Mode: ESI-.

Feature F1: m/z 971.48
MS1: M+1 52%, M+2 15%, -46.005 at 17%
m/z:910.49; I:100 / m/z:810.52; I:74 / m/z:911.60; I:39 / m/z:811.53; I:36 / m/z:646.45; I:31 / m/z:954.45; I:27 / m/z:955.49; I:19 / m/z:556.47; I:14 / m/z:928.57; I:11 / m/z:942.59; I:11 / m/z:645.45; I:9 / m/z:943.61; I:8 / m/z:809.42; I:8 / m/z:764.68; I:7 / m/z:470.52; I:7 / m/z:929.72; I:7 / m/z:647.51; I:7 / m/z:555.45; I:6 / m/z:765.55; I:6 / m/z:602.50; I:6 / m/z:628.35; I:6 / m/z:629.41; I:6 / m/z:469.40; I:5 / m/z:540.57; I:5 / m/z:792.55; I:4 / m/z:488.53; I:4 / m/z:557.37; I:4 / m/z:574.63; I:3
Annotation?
Ion formula probably C48H75O20-. tR 3562 s. Collision energy 35.

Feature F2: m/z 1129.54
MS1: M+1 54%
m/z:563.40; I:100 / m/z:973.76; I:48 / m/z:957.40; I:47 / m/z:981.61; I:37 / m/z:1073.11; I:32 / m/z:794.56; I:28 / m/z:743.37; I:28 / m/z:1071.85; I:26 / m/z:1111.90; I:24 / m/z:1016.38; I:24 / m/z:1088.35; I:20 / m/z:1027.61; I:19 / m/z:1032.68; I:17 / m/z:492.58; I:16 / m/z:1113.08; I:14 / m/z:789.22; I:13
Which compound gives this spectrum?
Ion formula probably C55H85O24-. A better scan would help confirm this. tR 3706 s. Collision energy 35.

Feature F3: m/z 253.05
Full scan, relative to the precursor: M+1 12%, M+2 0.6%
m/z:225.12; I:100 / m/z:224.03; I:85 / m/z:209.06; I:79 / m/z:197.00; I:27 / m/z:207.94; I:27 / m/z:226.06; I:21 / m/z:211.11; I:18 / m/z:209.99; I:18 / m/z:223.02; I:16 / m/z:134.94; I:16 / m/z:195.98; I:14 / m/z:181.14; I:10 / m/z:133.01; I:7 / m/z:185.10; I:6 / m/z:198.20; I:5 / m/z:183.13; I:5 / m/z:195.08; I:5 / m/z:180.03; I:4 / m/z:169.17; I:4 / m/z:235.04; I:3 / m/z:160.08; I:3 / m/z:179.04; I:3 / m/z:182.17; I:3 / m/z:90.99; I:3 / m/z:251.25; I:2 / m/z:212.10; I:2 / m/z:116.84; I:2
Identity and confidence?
Ion formula probably C15H9O4-. A better scan would help confirm this. tR 3360 s. Collision energy 35.

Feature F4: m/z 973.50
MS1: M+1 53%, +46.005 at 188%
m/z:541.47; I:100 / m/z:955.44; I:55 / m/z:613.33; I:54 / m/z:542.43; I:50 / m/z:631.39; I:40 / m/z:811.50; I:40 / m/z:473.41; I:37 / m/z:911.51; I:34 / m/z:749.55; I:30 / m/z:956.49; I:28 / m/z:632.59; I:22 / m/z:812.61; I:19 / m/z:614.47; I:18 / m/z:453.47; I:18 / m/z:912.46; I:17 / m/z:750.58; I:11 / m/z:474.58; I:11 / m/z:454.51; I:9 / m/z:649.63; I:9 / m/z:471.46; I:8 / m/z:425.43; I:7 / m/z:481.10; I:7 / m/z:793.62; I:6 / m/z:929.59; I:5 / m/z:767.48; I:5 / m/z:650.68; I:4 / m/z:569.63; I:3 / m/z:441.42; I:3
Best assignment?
Ion formula probably C48H77O20-. tR 3456 s. Collision energy 35.

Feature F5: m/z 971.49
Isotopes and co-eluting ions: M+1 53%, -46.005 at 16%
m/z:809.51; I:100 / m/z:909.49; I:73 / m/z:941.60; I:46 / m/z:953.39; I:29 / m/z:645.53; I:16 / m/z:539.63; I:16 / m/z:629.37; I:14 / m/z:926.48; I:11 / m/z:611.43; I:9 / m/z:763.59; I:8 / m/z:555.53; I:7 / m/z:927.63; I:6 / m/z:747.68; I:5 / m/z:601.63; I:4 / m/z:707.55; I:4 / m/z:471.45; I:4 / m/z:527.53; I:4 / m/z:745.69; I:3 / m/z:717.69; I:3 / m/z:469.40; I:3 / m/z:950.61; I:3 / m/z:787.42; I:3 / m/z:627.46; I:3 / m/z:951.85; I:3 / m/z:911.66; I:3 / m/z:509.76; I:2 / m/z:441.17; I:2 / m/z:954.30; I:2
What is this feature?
Ion formula probably C48H75O20-. tR 3555 s. Collision energy 35.

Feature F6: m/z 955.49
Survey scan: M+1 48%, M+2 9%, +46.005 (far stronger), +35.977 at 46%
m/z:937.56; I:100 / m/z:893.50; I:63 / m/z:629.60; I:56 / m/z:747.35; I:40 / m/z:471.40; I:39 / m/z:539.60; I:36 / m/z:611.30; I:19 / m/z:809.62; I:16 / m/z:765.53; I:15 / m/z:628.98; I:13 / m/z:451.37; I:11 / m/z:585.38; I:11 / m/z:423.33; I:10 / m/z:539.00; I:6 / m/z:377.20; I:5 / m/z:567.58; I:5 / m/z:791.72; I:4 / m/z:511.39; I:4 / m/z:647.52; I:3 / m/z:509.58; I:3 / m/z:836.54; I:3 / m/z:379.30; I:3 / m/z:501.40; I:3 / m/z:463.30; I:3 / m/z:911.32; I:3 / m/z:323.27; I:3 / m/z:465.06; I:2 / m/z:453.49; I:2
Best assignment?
Ion formula probably C48H75O19-. tR 3669 s. Collision energy 35.

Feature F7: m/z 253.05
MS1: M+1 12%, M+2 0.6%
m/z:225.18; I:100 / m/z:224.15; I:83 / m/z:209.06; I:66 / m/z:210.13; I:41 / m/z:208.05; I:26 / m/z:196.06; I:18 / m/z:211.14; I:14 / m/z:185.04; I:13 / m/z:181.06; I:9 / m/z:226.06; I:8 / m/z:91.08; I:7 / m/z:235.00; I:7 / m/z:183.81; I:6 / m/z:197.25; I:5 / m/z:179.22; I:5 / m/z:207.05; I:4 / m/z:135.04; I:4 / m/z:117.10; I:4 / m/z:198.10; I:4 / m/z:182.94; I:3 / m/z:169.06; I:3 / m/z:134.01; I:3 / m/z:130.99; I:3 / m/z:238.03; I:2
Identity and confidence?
Ion formula probably C15H9O4-. A better scan would help confirm this. tR 3357 s. Collision energy 35.

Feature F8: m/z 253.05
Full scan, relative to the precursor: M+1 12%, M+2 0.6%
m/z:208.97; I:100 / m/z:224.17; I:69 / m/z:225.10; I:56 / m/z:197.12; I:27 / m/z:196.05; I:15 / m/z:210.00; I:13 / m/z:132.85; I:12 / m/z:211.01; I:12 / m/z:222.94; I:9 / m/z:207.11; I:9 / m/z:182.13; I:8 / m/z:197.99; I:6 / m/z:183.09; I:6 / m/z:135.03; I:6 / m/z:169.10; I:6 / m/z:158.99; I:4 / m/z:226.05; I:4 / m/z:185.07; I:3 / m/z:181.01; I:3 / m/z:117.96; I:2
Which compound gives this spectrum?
Ion formula probably C15H9O4-. A better scan would help confirm this. tR 3359 s. Collision energy 35.

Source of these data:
Listed for the study as a whole: food metagenome, blank sample
MS platform: LTQ-FT (Thermo Fisher Scientific)
This injection: food: Tofu; organism: food metagenome
Study: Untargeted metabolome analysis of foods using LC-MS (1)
